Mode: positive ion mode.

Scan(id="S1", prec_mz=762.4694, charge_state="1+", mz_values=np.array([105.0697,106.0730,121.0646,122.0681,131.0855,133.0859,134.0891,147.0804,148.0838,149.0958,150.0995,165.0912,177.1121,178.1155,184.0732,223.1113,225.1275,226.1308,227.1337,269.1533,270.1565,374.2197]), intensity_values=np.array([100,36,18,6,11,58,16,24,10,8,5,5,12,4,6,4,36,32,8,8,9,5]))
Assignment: Small ions: 149.0958 C10H13O+, 133.0859 C6H13O3+, 131.0855 C10H11+, 121.0646 C8H9O+, 105.0697 C8H9+. Possible markers: 133.0859 (polyethylene glycol unit). It comes off at 800 s.

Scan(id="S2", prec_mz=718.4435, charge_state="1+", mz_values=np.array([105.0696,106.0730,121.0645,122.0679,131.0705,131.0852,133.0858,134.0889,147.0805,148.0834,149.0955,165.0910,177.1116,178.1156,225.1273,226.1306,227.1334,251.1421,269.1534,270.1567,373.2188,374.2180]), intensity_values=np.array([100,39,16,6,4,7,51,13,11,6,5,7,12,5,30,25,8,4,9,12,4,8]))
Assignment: Small ions: 133.0858 C6H13O3+, 131.0852 C10H11+, 121.0645 C8H9O+, 105.0696 C8H9+. Possible markers: 133.0858 (polyethylene glycol unit). It comes off at 829 s.

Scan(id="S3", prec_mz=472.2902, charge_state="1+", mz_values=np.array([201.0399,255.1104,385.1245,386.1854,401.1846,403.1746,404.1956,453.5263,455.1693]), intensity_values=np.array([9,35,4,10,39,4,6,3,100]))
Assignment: Tentative composition C24H42NO8+. This scan alone may not settle the call. Much of the strong signal is not assigned to this ion. It comes off at 843 s.

Scan(id="S4", prec_mz=468.3890, charge_state="1+", mz_values=np.array([97.1010,111.1165,117.0908,133.0859,169.1953,177.1121,195.1229,239.1492,257.2476,283.1750,451.3630]), intensity_values=np.array([4,3,4,100,3,31,6,6,7,19,10]), assignment=["","","C6H13O2+","","","","C8H19O5+","C10H23O6+","C16H33O2+","C12H27O7+","C24H51O7+"])
Assignment: Tentatively Hexaethylene glycol monododecyl ether, CCCCCCCCCCCCOCCOCCOCCOCCOCCOCCO or a related isomer (C24H50O7, [M+NH4]+). Class: Organooxygen compounds. (p = 0.52). It comes off at 791 s.
Possible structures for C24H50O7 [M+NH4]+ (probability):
  0.34 Hexaethylene glycol monododecyl ether, CCCCCCCCCCCCOCCOCCOCCOCCOCCOCCO
  0.66 something else

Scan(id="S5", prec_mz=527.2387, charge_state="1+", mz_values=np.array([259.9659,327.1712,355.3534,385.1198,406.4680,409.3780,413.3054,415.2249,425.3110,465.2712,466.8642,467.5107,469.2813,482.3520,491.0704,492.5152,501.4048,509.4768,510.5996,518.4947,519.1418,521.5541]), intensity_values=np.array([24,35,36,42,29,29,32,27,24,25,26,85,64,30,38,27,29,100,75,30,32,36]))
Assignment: Tentative composition C28H35N2O8+. Another ion of the same compound would help confirm this. Much of the strong signal is not assigned to this ion. It comes off at 823 s.

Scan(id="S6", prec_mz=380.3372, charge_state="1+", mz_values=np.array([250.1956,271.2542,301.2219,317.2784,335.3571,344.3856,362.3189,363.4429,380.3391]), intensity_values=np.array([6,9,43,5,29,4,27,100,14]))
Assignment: Tentative composition C20H46NO5+. Another ion of the same compound would help confirm this. Much of the strong signal is not assigned to this ion. It comes off at 789 s.

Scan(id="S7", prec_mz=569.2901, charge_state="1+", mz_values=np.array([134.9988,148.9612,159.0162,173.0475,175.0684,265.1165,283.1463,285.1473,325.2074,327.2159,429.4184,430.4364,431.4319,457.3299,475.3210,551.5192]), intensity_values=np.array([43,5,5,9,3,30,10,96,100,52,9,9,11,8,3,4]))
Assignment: Tentative composition C36H41O6+. This scan alone may not settle the call. Much of the strong signal is not assigned to this ion. It comes off at 790 s.

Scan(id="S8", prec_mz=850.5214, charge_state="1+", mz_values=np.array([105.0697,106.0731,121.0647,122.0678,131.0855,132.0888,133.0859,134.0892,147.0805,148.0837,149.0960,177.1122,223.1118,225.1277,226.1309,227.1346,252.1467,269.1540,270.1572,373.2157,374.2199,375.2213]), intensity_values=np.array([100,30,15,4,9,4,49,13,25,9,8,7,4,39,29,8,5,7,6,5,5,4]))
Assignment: Small ions: 149.0960 C10H13O+, 133.0859 C6H13O3+, 131.0855 C10H11+, 121.0647 C8H9O+, 105.0697 C8H9+. Possible markers: 133.0859 (polyethylene glycol unit). It comes off at 780 s.

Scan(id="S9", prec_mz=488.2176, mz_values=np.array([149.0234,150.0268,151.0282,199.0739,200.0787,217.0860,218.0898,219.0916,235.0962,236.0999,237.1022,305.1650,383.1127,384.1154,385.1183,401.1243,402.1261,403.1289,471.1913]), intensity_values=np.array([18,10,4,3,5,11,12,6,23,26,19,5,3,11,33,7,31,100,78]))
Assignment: Neutral losses: NH3 to 471.1913. It comes off at 841 s.

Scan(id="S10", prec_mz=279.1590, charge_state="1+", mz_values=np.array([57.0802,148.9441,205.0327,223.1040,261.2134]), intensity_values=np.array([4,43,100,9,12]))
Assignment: Composition C16H23O4+; not identified further. This scan alone may not settle the call. Much of the strong signal is not assigned to this ion. It comes off at 829 s.

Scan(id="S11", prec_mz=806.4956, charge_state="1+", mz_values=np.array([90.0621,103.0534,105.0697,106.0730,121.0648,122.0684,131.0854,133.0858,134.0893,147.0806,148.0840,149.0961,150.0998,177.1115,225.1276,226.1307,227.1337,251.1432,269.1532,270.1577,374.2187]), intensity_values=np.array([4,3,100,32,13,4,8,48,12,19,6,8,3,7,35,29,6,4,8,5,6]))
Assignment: Small ions: 149.0961 C10H13O+, 133.0858 C6H13O3+, 131.0854 C10H11+, 121.0648 C8H9O+, 105.0697 C8H9+. Possible markers: 133.0858 (polyethylene glycol unit). It comes off at 795 s.

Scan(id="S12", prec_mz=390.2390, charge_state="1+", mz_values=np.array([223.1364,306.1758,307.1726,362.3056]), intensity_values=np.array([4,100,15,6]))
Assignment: Composition C21H32N3O4+; not identified further. This scan alone may not settle the call. Much of the strong signal is not assigned to this ion. It comes off at 785 s.

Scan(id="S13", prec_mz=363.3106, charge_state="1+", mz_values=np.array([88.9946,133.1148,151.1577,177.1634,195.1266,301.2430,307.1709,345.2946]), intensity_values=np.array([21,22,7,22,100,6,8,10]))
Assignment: Composition C20H43O5+; not identified further. This scan alone may not settle the call. Much of the strong signal is not assigned to this ion. It comes off at 788 s.

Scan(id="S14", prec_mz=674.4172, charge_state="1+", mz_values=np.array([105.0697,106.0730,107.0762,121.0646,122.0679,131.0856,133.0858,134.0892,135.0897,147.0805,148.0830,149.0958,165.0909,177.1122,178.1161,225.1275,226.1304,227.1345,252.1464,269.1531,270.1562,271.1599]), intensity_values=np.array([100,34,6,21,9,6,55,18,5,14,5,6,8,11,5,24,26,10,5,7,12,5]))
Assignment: Small ions: 149.0958 C10H13O+, 133.0858 C6H13O3+, 131.0856 C10H11+, 121.0646 C8H9O+, 105.0697 C8H9+. Possible markers: 133.0858 (polyethylene glycol unit). It comes off at 833 s.

Scan(id="S15", prec_mz=567.3638, charge_state="1+", mz_values=np.array([202.0202,324.2340,385.3530,463.2948,467.4257,485.3323,486.3017,511.3072,553.3789]), intensity_values=np.array([4,4,4,21,3,100,14,6,5]), assignment=["","","","C29H39N2O3+","","C26H47NO7+•","","",""])
Assignment: Tentative composition C30H51N2O8+. This scan alone may not settle the call. (p = 0.73). It comes off at 839 s.

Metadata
Species: Homo sapiens
Mass spectrometer: LTQ Orbitrap Velos
Treatment: mock infection (no virus)
Time: 48 h
Method: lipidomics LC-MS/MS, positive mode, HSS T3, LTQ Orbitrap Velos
Material: primary lung fibroblasts
Dataset: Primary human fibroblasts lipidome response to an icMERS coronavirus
